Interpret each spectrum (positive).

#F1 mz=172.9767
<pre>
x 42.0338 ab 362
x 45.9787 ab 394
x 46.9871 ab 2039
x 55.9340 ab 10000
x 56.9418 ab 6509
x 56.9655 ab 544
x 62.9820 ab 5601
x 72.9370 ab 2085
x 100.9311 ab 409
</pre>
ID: Likely inorganic or metal-containing ion. (p = 0.80). RT = 59 s

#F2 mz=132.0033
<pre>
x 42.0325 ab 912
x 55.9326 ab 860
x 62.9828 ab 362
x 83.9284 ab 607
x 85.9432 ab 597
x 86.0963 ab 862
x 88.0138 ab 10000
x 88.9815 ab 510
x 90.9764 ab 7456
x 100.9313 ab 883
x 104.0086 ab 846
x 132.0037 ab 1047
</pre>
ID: Reads as salt cluster ion (C3H4NO2Na2+). A better scan would help confirm this. (p = 0.95). RT = 59 s

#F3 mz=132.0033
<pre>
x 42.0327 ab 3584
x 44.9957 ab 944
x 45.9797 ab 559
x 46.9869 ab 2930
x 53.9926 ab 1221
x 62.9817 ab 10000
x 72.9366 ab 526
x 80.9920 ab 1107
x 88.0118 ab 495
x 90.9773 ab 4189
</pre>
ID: Likely inorganic or metal-containing ion. (p = 0.80). RT = 59 s

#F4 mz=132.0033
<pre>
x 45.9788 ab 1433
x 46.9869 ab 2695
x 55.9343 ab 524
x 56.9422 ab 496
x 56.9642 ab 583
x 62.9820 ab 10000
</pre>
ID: Likely inorganic or metal-containing ion. (p = 0.80). RT = 60 s

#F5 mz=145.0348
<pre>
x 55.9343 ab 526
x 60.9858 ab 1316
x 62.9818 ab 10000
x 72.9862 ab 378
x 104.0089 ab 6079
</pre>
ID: Likely inorganic or metal-containing ion. A better scan would help confirm this. (p = 0.78). RT = 60 s

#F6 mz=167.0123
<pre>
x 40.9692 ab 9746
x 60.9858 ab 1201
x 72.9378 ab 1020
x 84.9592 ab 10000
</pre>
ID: Likely inorganic or metal-containing ion. (p = 0.80). RT = 60 s

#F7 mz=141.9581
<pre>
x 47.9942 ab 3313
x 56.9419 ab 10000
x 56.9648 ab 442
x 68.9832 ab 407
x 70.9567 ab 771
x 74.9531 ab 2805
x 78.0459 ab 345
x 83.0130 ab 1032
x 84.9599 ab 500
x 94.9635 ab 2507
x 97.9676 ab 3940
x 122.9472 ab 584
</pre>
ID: Likely inorganic or metal-containing ion. (p = 0.65). RT = 61 s

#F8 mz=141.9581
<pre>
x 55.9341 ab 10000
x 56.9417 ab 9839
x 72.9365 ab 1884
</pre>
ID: Likely inorganic or metal-containing ion. (p = 0.80). RT = 61 s

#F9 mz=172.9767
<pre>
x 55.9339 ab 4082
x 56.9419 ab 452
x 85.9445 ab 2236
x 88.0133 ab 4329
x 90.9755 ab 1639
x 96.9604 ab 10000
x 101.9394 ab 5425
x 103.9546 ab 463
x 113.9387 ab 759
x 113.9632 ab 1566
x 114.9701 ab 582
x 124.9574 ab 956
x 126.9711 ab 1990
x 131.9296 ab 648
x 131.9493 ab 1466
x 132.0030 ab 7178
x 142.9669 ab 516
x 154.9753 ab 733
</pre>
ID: Likely inorganic or metal-containing ion. (p = 0.80). RT = 61 s

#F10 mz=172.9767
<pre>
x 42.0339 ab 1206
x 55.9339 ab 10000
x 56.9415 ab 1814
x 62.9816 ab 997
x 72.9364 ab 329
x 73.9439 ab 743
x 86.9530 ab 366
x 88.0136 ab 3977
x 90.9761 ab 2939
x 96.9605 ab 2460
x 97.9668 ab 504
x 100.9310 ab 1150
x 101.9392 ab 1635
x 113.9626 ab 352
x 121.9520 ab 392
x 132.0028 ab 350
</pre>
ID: Likely inorganic or metal-containing ion. (p = 0.80). RT = 61 s

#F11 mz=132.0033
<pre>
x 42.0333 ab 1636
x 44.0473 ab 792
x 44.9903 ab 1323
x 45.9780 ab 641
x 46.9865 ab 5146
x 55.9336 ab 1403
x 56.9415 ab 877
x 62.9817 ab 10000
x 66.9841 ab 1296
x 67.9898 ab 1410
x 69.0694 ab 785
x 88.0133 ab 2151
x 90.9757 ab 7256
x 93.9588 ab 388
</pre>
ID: Likely inorganic or metal-containing ion. (p = 0.80). RT = 62 s

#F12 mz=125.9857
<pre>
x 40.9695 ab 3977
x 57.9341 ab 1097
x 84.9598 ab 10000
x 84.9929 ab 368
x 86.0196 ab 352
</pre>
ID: Likely inorganic or metal-containing ion. A better scan would help confirm this. (p = 0.78). RT = 62 s

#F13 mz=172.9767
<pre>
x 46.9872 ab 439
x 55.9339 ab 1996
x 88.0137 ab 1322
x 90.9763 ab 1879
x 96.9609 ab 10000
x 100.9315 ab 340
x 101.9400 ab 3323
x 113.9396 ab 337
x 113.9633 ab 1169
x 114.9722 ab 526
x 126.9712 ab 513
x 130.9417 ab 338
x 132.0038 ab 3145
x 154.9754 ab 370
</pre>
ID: Likely inorganic or metal-containing ion. (p = 0.80). RT = 62 s

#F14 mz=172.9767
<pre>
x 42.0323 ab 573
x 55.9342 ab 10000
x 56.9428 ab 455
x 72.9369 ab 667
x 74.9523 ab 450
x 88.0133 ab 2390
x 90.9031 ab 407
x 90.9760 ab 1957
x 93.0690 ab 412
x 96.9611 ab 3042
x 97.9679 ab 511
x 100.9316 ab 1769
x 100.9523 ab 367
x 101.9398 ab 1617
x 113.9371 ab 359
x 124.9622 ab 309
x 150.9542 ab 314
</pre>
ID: Likely inorganic or metal-containing ion. (p = 0.80). RT = 63 s

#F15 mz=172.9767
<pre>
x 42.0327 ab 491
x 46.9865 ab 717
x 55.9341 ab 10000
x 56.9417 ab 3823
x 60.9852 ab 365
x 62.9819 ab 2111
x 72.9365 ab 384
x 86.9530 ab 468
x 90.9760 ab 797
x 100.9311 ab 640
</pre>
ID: Likely inorganic or metal-containing ion. (p = 0.80). RT = 63 s

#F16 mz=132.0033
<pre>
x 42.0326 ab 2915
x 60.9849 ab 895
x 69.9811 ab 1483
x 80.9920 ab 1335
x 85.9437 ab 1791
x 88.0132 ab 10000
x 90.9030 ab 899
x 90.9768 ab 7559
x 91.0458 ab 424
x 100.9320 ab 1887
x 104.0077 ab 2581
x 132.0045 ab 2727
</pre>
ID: Likely inorganic or metal-containing ion. A better scan would help confirm this. (p = 0.78). RT = 63 s

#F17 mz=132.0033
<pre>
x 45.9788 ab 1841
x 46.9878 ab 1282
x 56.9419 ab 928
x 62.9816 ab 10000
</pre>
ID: Likely inorganic or metal-containing ion. (p = 0.80). RT = 63 s

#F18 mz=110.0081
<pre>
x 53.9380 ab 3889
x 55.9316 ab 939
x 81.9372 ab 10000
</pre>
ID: Likely inorganic or metal-containing ion. A better scan would help confirm this. (p = 0.78). RT = 64 s

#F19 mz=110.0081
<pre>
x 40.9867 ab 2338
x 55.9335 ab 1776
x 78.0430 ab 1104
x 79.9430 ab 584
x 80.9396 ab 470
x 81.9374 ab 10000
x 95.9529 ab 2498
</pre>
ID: Likely inorganic or metal-containing ion. (p = 0.80). RT = 64 s

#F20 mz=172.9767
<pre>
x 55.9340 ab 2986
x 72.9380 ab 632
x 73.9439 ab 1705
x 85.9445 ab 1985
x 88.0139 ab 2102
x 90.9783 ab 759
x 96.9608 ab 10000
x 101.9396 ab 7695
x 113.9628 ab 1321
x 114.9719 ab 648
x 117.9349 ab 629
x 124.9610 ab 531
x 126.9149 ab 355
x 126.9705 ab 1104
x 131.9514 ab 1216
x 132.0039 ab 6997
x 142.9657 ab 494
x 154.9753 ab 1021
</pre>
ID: Likely inorganic or metal-containing ion. (p = 0.80). RT = 65 s

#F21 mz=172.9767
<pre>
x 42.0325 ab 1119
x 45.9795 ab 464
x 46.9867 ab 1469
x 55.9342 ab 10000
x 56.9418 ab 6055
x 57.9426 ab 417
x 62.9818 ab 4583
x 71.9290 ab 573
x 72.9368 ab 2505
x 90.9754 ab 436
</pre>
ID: Likely inorganic or metal-containing ion. (p = 0.80). RT = 65 s

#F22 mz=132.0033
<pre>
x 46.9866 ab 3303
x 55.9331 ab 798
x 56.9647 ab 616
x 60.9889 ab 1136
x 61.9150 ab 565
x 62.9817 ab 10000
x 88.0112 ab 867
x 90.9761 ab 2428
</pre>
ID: Likely inorganic or metal-containing ion. (p = 0.80). RT = 65 s

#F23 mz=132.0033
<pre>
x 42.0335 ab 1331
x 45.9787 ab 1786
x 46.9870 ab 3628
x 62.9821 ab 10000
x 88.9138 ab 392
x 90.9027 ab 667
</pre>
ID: Likely inorganic or metal-containing ion. (p = 0.80). RT = 65 s

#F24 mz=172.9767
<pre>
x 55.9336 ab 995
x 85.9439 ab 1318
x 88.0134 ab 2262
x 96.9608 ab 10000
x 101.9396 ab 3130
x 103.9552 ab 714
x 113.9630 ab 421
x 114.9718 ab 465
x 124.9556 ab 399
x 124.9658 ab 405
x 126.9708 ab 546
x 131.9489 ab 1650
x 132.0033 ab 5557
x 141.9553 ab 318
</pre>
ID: Likely inorganic or metal-containing ion. (p = 0.80). RT = 66 s

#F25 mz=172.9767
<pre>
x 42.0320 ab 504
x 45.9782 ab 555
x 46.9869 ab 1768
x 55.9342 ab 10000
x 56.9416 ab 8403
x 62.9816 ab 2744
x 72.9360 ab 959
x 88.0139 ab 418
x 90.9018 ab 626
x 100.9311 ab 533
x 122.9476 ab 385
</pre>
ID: Likely inorganic or metal-containing ion. (p = 0.80). RT = 66 s

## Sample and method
Sample origin: Aspergillus section Flavi
MS platform: Agilent Quadrupole Time-of-Flight LC/MS
Run details: medium: Czapek yeast agar (CYA); time: 7 days; extract: isopropanol:ethyl acetate (1:3) with 1% formic acid; material: agar culture plugs
Title: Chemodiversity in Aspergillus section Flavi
